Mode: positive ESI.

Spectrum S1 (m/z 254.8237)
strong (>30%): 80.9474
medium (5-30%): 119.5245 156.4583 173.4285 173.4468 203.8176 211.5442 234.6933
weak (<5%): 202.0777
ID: Likely salt cluster ion: Cl4Na5+. A better scan would help confirm this. Eluted at 18.1 min.

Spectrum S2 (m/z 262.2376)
strong (>30%): 158.1539 [C9H20NO+ (loss of C5H12O2)] 177.9562 202.1802 [C11H24NO2+ (loss of C3H8O)] 217.9880 220.0034
medium (5-30%): 74.0961 [C4H12N+ (loss of C10H20O3)] 116.1069 [C6H14NO+ (loss of C8H18O2)] 159.9459 159.9690 173.9966
ID: C14H32NO3+; most likely C14H31NO3 as [M+H]+. No structure assigned. Eluted at 18.2 min.

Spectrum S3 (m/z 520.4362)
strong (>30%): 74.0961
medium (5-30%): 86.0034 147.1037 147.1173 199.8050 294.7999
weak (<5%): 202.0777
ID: Candidate ion formulas, none certain: C32H58NO4+, score 0.43. By mass alone: 74.0961 C4H12N+. Eluted at 19.8 min.

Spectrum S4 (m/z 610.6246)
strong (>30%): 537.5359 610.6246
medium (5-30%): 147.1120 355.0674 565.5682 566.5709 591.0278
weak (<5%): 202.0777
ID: Reads as inorganic or metal-containing ion. Eluted at 18.4 min.

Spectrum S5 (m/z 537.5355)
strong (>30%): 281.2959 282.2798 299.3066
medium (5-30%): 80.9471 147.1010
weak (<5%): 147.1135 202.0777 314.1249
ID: Composition C34H69N2O2+; not identified further. Eluted at 18.8 min.

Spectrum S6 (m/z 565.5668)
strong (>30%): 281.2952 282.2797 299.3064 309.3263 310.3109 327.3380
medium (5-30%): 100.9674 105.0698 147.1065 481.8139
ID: Composition C36H73N2O2+; not identified further. Eluted at 19.0 min.

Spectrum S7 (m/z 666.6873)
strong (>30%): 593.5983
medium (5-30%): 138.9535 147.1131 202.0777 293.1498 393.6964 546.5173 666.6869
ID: Reads as inorganic or metal-containing ion. Eluted at 18.7 min.

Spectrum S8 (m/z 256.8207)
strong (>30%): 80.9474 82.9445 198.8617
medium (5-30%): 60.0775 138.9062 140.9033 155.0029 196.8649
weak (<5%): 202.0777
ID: Reads as inorganic or metal-containing ion. Eluted at 18.9 min.

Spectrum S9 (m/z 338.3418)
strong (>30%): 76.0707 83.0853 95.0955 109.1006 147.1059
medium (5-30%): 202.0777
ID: By mass alone: 109.1006 C8H13+, 83.0853 C6H11+. Eluted at 18.0 min.

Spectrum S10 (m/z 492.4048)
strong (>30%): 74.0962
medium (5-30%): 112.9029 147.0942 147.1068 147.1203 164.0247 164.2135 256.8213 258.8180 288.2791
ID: Candidate ion formulas, none certain: C30H54NO4+, score 0.09. By mass alone: 74.0962 C4H12N+. Eluted at 18.8 min.

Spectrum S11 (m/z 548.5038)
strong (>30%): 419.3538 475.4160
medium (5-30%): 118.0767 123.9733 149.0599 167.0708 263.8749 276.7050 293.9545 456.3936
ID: Composition C35H66NO3+; not identified further. A better scan would help confirm this. Eluted at 19.3 min.

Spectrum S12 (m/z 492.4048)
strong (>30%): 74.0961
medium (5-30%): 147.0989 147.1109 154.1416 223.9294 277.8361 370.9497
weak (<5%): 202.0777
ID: Candidate ion formulas, none certain: C30H54NO4+, score 0.45. By mass alone: 74.0961 C4H12N+. Eluted at 17.8 min.

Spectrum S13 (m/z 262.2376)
strong (>30%): 158.1535 [C9H20NO+ (loss of C5H12O2)] 177.9560 202.1800 [C11H24NO2+ (loss of C3H8O)] 220.0032
medium (5-30%): 116.1067 [C6H14NO+ (loss of C8H18O2)] 141.9583 178.9566 214.9128 217.9871 262.2388 [C14H32NO3+ (precursor)]
ID: C14H32NO3+; most likely C14H31NO3 as [M+H]+. No structure assigned. Eluted at 17.7 min.

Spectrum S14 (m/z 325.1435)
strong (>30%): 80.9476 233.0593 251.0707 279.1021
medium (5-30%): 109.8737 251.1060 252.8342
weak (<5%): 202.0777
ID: C20H21O4+; most likely C20H20O4 as [M+H]+. No structure assigned. Eluted at 17.7 min.

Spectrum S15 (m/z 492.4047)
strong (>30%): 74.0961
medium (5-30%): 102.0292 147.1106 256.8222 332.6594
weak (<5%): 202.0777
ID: Candidate ion formulas, none certain: C30H54NO4+, score 0.48. By mass alone: 74.0961 C4H12N+. Eluted at 18.3 min.

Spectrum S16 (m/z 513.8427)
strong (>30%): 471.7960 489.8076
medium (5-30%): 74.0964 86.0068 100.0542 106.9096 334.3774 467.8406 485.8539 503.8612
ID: Reads as inorganic or metal-containing ion. Eluted at 18.4 min.

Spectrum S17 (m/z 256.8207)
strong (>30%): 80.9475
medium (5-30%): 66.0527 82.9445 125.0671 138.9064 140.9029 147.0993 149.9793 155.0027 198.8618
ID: Reads as inorganic or metal-containing ion. Eluted at 18.5 min.

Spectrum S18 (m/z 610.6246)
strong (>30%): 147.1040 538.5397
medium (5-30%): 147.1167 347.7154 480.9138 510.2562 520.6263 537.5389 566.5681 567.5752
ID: Reads as inorganic or metal-containing ion. Eluted at 19.2 min.

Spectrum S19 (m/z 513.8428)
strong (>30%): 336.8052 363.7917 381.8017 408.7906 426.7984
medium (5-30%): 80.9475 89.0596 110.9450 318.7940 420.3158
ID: Reads as inorganic or metal-containing ion. Eluted at 17.8 min.

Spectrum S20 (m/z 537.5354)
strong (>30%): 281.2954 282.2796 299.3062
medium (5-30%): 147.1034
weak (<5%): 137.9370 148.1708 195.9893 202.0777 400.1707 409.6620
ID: Composition C34H69N2O2+; not identified further. Eluted at 18.2 min.

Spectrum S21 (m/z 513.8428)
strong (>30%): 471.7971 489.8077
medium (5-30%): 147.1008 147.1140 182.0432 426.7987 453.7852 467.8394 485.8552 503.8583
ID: Reads as inorganic or metal-containing ion. Eluted at 19.0 min.

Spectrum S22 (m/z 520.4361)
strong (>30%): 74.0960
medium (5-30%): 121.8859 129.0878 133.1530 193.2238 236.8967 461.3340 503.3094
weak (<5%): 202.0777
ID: Candidate ion formulas, none certain: C32H58NO4+, score 0.36. By mass alone: 74.0960 C4H12N+. Eluted at 19.1 min.

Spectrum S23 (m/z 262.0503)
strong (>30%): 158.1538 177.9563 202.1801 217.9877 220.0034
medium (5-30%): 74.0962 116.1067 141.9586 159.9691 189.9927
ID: Neutral losses: C3H6 to 220.0034. Eluted at 18.0 min.

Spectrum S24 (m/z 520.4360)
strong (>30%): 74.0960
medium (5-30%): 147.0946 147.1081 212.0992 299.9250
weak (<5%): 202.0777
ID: Candidate ion formulas, none certain: C32H58NO4+, score 0.50. By mass alone: 74.0960 C4H12N+. Eluted at 18.3 min.

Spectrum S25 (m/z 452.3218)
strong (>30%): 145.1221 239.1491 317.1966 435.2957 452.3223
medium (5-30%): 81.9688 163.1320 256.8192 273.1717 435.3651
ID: Best ion formula, uncertain: C22H46NO8+. Some main peaks are unassigned, so the spectrum may be mixed. Eluted at 19.0 min.

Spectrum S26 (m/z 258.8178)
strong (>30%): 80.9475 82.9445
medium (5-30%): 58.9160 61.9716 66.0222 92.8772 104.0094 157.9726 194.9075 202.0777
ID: Reads as inorganic or metal-containing ion. A better scan would help confirm this. Eluted at 18.5 min.

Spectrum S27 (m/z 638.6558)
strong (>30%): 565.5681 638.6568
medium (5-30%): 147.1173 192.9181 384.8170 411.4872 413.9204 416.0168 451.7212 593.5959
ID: Reads as inorganic or metal-containing ion. Eluted at 19.0 min.

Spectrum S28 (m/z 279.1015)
strong (>30%): 251.0704 [C16H11O3+ (loss of C2H4)]
medium (5-30%): 138.8377 149.0232 [C8H5O3+ (loss of C10H10)] 193.9650 223.0757 [C15H11O2+ (loss of C3H4O)] 233.0597 [C16H9O2+ (loss of C2H6O)] 264.9337
weak (<5%): 202.0777
ID: Best ion formula, uncertain: C18H15O3+. Eluted at 18.3 min.

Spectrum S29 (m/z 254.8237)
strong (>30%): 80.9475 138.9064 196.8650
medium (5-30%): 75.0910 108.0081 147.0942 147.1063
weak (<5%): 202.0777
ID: Likely salt cluster ion: Cl4Na5+. Eluted at 18.9 min.

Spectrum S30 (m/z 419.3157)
strong (>30%): 71.0852 [C5H11+] 85.1006 [C6H13+] 127.1478 [C9H19+] 147.0984 147.1116 149.0231 [C8H5O3+] 335.9855
medium (5-30%): 96.9481 200.0109 290.2173
ID: C26H43O4+; most likely C26H42O4 as [M+H]+. No structure assigned. Eluted at 17.9 min.
Chance of each structure for C26H42O4 [M+H]+: Bis(3,5,5-trimethylhexyl) phthalate, CC(CCOC(=O)c1ccccc1C(=O)OCCC(C)CC(C)(C)C)CC(C)(C)C: 10%; Diisononyl phthalate, CC(C)CCCCCCOC(=O)c1ccccc1C(=O)OCCCCCCC(C)C: 5%; Octyl decyl phthalate, CCCCCCCCCCOC(=O)c1ccccc1C(=O)OCCCCCCCC: 4%; bis(2-methyloctyl) benzene-1,2-dicarboxylate, CCCCCCC(C)COC(=O)c1ccccc1C(=O)OCC(C)CCCCCC: 3%; not listed: 78%

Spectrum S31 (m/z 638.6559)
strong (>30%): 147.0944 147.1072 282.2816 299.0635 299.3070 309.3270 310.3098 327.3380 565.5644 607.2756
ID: Reads as inorganic or metal-containing ion. A better scan would help confirm this. Eluted at 18.4 min.

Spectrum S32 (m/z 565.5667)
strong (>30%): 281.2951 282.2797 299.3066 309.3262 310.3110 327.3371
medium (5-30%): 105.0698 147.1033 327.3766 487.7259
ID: Composition C36H73N2O2+; not identified further. Eluted at 18.0 min.

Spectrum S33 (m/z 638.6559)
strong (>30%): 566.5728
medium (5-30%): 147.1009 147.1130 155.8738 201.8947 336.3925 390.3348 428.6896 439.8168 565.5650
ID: Reads as inorganic or metal-containing ion. Eluted at 19.7 min.

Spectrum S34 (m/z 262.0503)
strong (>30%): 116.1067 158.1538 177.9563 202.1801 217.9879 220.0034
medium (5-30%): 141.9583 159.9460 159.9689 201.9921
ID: Neutral losses: C3H6 to 220.0034. Eluted at 19.2 min.

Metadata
MS platform: Orbitrap ID-X
Study design: Lipidomics of the yeast Komagataella phaffii by reverse-phase LC-MS/MS and MSn on an Orbitrap ID-X. The data set serves lipid annotation using MS3 fragmentation; no experimental groups are compared.
Run type: pooled QC
Method: reverse phase, positive mode, MS/MS without DDA, Orbitrap ID-X
Project: Komagataella phaffii lipids RP IDX
Tags: yeast, RP, lipids
